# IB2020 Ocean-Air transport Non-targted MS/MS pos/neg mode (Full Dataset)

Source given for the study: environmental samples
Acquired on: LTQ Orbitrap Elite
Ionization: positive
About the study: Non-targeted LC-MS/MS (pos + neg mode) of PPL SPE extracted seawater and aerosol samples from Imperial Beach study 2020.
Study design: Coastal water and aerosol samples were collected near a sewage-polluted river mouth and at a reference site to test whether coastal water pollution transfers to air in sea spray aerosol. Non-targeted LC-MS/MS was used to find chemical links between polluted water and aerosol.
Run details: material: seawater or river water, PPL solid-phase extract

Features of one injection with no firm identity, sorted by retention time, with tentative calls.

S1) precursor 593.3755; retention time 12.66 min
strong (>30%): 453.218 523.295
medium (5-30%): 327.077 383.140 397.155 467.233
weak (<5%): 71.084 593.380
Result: Tentative formulas, best first: C37H54O4P+ (93% of fragment height); C27H53N4O10+ (93% of fragment height).

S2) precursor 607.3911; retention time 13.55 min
strong (>30%): 397.155 [C23H26O4P+] 467.233 [C28H36O4P+] 537.311 [C33H46O4P+ loss of C5H10]
medium (5-30%): 327.077 [C18H16O4P+]
weak (<5%): 71.085 321.122 607.394 [C38H56O4P+ precursor]
Result: Ion C38H56O4P+, likely [M+H]+ of C38H55O4P; structure open. Likely class: Organic phosphoric acids and derivatives. Confidence 0.88.
Ranked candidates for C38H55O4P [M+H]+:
  CCC(C)(C)c1ccc(OP(=O)(Oc2ccccc2)Oc2ccc(C(C)(C)CC)cc2C(C)(C)CC)c(C(C)(C)CC)c1 (in silico) (10%)
  CCC(C)(C)c1ccc(OP(=O)(Oc2ccc(C(C)(C)CC)cc2)Oc2ccc(C(C)(C)CC)cc2C(C)(C)CC)cc1 (in silico) (6%)
  other (84%)

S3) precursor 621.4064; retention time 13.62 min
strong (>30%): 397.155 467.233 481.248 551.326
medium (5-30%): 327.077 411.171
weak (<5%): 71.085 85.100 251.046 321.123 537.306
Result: Tentative formulas, best first: C39H58O4P+ (88% of fragment height).

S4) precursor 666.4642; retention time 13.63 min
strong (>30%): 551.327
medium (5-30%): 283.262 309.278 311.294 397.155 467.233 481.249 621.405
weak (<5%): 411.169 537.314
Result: Tentative formulas, best first: C41H65NO4P+ (93% of fragment height).

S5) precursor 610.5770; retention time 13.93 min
strong (>30%): 283.262 [C18H35O2+]
medium (5-30%): 255.231 [C16H31O2+] 311.294 [C20H39O2+]
weak (<5%): 610.573 [C38H76NO4+ precursor]
Result: Tentative composition C38H76NO4+. Confidence 0.82.
Ranked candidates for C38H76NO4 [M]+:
  bis(2-hexadecanoyloxyethyl)-dimethylazanium, CCCCCCCCCCCCCCCC(=O)OCC[N+](C)(C)CCOC(=O)CCCCCCCCCCCCCCC (36%)
  other (64%)

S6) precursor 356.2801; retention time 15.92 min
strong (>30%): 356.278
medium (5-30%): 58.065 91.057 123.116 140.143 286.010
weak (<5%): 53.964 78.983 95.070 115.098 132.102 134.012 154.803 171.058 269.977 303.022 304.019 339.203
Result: Small ions: 140.143 C9H18N+, 123.116 C9H15+, 115.098 C4H11N4+, 58.065 C3H8N+. Tentative formulas, best first: C20H38NO4+ (29% of fragment height).
